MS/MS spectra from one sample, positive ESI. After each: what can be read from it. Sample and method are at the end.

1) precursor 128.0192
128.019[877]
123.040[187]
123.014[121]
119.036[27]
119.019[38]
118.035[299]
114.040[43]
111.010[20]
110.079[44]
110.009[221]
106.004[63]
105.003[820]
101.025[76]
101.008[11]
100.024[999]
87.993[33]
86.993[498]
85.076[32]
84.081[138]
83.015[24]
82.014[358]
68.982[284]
Reads as magnesium adduct ion (MgC3H6NO3+). Estimated probability 0.73. Retention time: 13 s.

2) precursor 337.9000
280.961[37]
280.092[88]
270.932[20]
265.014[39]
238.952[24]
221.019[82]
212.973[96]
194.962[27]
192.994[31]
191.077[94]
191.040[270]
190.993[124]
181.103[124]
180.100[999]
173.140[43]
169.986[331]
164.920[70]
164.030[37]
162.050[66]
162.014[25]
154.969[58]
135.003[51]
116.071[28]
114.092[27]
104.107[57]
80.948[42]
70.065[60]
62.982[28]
Small ions: 104.107 C5H14NO+, 70.065 C4H8N+. Retention time: 19 s.

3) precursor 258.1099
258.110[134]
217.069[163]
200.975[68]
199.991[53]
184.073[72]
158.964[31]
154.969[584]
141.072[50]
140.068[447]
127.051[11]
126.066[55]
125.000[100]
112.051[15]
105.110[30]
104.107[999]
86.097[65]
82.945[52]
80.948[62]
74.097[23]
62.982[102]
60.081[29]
The ion is C8H21NO6P+. A better scan would help confirm this. Much of the strong signal is not assigned to this ion. Retention time: 19 s.

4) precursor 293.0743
293.074[642] = precursor
270.999[11]
270.049[34]
265.046[42]
243.004[11]
242.044[34]
230.138[12]
207.054[19]
206.069[13]
189.043[14]
175.119[105]
162.036[33]
161.071[41] = C9H9N2O+ loss of C2H5NaO5
161.032[999] = C6H6N2NaO2+ loss of C5H8O4
160.032[74]
159.028[99]
119.090[11]
118.086[191] = C5H12NO2+ loss of C6H2NNaO4
86.096[39]
84.960[15]
84.081[11]
70.065[15]
60.056[13]
Ion formula probably C11H14N2NaO6+. Estimated probability 0.56. Retention time: 24 s.

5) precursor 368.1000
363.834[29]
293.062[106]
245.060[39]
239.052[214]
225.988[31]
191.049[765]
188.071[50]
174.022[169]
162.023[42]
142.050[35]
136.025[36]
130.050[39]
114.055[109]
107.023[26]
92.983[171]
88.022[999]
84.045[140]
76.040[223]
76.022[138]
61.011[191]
Small ions: 114.055 C5H8NO2+, 84.045 C4H6NO+, 76.040 C2H6NO2+. Retention time: 39 s.

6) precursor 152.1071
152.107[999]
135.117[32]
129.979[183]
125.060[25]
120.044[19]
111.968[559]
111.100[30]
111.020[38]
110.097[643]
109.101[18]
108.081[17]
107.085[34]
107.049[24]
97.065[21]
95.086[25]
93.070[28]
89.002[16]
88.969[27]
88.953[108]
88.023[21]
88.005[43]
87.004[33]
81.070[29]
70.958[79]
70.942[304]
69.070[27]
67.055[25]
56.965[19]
Ion formula probably C9H14NO+. This ion alone may not settle the call. Retention time: 234 s.

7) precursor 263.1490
248.813[48]
232.170[204]
218.015[52]
203.875[52]
199.065[208]
194.221[57]
175.028[105]
151.111[53] = C10H15O+ loss of C2H8O5
151.076[77] = C9H11O2+ loss of C3H12O4
133.065[481] = C9H9O+ loss of C3H14O5
120.852[50]
109.102[51] = C8H13+ loss of C4H10O6
107.086[62] = C8H11+ loss of C4H12O6
103.909[47]
95.085[109] = C7H11+ loss of C5H12O6
93.070[71] = C7H9+ loss of C5H14O6
87.044[94] = C4H7O2+ loss of C8H16O4
84.960[54]
73.065[999] = C4H9O+ loss of C8H14O5
69.070[81] = C5H9+ loss of C7H14O6
67.055[51] = C5H7+ loss of C7H16O6
60.031[46]
56.965[45]
Ion formula probably C12H23O6+. Estimated probability 0.84. Retention time: 237 s.

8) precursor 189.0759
171.117[15]
171.081[120]
161.096[172]
147.081[58]
145.101[30]
145.066[62]
143.086[94]
134.063[17]
133.102[56]
133.065[51]
129.070[31]
123.965[14]
123.020[33]
121.029[30]
119.086[32]
107.049[361] = C7H7O+ loss of CH6O4
105.070[41]
105.034[55] = C7H5O+ loss of CH8O4
99.008[37]
95.049[72] = C6H7O+ loss of C2H6O4
91.054[70] = C7H7+ loss of CH6O5
88.953[32]
83.050[13]
74.069[15]
73.065[999] = C4H9O+ loss of C4H4O4
67.055[53] = C5H7+ loss of C3H6O5
56.965[14]
55.055[14]
Ion formula probably C8H13O5+. Estimated probability 0.53. Retention time: 241 s.
Chance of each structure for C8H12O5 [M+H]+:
OC=COC=COC=COCCO 0.19
not listed 0.81

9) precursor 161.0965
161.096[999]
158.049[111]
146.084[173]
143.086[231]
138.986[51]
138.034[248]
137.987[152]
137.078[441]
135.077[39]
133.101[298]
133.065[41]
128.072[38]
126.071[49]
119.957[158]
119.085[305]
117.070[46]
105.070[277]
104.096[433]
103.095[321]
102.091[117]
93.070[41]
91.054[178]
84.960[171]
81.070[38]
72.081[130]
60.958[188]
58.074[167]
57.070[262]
Ion formula probably C11H13O+. Retention time: 277 s.

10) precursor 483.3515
470.677[54]
185.201[60]
117.091[296] = C6H13O2+
112.999[49]
100.946[47]
59.050[999] = C3H7O+
[M+H]+ of C24H50O9, probably PPG (8), CC(O)COC(C)COC(C)COC(C)COC(C)COC(C)COC(C)COC(C)CO. Class: Organooxygen compounds. Estimated probability 0.75. Retention time: 278 s.
Chance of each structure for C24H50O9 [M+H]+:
PPG (8), CC(O)COC(C)COC(C)COC(C)COC(C)COC(C)COC(C)COC(C)CO 0.75
not listed 0.25

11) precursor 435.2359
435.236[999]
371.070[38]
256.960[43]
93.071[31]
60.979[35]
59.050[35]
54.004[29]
Ion formula probably C22H36NaO7+. This ion alone may not settle the call. Retention time: 290 s.

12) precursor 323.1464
323.147[999] = precursor
305.210[42]
291.205[48]
213.095[22]
179.107[37] = C11H15O2+ loss of C4H9NaO4
171.117[27] = C13H15+ loss of C2H9NaO6
140.037[19]
131.085[37] = C10H11+ loss of C5H13NaO6
125.060[20] = C7H9O2+ loss of C8H15NaO4
104.107[40]
95.086[32] = C7H11+
91.054[31] = C7H7+
84.960[30]
83.086[28] = C6H11+
81.070[90] = C6H9+
79.055[34] = C6H7+
74.931[23]
69.070[32] = C5H9+
57.070[21] = C4H9+
Ion formula probably C15H24NaO6+. A better scan would help confirm this. Estimated probability 0.71. Retention time: 313 s.

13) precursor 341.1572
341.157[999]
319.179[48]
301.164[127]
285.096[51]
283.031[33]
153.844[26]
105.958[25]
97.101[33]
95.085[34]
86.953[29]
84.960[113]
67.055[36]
Neutral losses: C4H8 to 285.096. Small ions: 97.101 C7H13+, 95.085 C7H11+, 67.055 C5H7+. Retention time: 340 s.

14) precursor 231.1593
190.109[180]
187.098[168]
181.133[158]
175.148[159]
171.117[211]
167.965[176]
161.133[275]
149.953[657]
139.111[252] = C9H15O+ loss of C3H8O3
133.101[262] = C10H13+ loss of C2H10O4
119.086[221] = C9H11+ loss of C3H12O4
109.101[240] = C8H13+ loss of C4H10O4
105.963[999]
105.070[237] = C8H9+ loss of C4H14O4
97.102[166] = C7H13+ loss of C5H10O4
95.086[262] = C7H11+ loss of C5H12O4
83.086[227] = C6H11+ loss of C6H12O4
81.070[232] = C6H9+ loss of C6H14O4
77.006[191]
71.086[260] = C5H11+ loss of C7H12O4
69.070[811] = C5H9+ loss of C7H14O4
58.066[814]
57.070[717] = C4H9+ loss of C8H14O4
55.055[245] = C4H7+ loss of C8H16O4
53.039[158] = C4H5+ loss of C8H18O4
Ion formula probably C12H23O4+. This ion alone may not settle the call. Estimated probability 0.71. Retention time: 341 s.

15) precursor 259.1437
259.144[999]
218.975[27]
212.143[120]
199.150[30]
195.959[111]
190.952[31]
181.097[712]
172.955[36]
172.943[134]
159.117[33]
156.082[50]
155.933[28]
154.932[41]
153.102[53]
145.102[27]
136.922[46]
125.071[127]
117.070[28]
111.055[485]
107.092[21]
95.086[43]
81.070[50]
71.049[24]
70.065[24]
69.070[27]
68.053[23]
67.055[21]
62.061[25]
Neutral losses: C6H6 to 181.097. Small ions: 153.102 C8H13N2O+, 125.071 C6H9N2O+, 111.055 C5H7N2O+, 95.086 C7H11+, 81.070 C6H9+. Candidate ion formulas, none certain: C15H19N2O2+ 0.38. Retention time: 352 s.

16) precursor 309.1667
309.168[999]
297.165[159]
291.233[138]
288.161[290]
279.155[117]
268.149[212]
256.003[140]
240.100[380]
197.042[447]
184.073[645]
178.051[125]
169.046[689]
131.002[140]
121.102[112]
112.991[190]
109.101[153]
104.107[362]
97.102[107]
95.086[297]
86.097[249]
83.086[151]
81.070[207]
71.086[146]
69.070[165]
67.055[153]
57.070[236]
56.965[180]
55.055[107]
Small ions: 121.102 C9H13+, 109.101 C8H13+, 104.107 C5H14NO+, 97.102 C7H13+, 95.086 C7H11+, 86.097 C5H12N+, 83.086 C6H11+, 81.070 C6H9+, 71.086 C5H11+, 69.070 C5H9+, 67.055 C5H7+, 57.070 C4H9+, 55.055 C4H7+. Possible markers: 104.107 (choline). Retention time: 378 s.

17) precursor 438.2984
438.297[166] = precursor
420.286[276] = C21H43NO5P+ loss of H2O
321.205[30]
311.190[45]
292.236[61]
292.186[33]
291.232[146] = C19H31O2+ loss of C2H14NO4P
284.294[459] = C18H38NO+ loss of C3H7O5P
281.156[161]
267.288[61]
266.284[999] = C18H36N+ loss of C3H9O6P
249.056[33]
240.099[36]
184.074[206] = C5H15NO4P+
169.046[68]
109.101[62] = C8H13+
104.107[225] = C5H14NO+
95.086[68] = C7H11+
86.097[57] = C5H12N+
84.081[53] = C5H10N+
83.086[53] = C6H11+
81.070[64] = C6H9+
71.086[44] = C5H11+
69.070[29]
50.069[25]
Probably LPE O-16:1, C21H44NO6P, as [M+H]+. Estimated probability 0.79. Retention time: 385 s.

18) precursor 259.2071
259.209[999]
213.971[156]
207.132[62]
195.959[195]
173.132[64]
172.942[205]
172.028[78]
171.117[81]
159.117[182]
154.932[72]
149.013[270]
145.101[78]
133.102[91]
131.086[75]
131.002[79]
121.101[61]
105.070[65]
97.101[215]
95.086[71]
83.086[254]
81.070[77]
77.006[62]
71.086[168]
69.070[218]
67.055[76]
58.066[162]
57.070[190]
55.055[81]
Small ions: 173.132 C13H17+, 171.117 C13H15+, 159.117 C12H15+, 145.101 C11H13+, 133.102 C10H13+, 131.086 C10H11+, 121.101 C9H13+, 105.070 C8H9+, 97.101 C7H13+, 95.086 C7H11+, 83.086 C6H11+, 81.070 C6H9+, 71.086 C5H11+, 69.070 C5H9+, 67.055 C5H7+, 58.066 C3H8N+, 57.070 C4H9+, 55.055 C4H7+. Retention time: 389 s.

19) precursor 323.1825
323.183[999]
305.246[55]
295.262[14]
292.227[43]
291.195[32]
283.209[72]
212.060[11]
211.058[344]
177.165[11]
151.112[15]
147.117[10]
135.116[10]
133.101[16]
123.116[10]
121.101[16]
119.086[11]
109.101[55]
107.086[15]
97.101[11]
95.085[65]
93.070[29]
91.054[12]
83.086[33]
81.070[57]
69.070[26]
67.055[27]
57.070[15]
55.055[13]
Small ions: 109.101 C8H13+, 95.085 C7H11+, 93.070 C7H9+, 83.086 C6H11+, 81.070 C6H9+, 69.070 C5H9+, 67.055 C5H7+. Retention time: 398 s.

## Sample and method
Species: Mus musculus
Instrument: Q Exactive
Sample: extract: methanol-water (4:1); strain: C57BL/6N; treatment: sleep deprivation; method: C18 reverse phase, positive mode, Q Exactive; material: serum
Project: ONR Primary - plasma
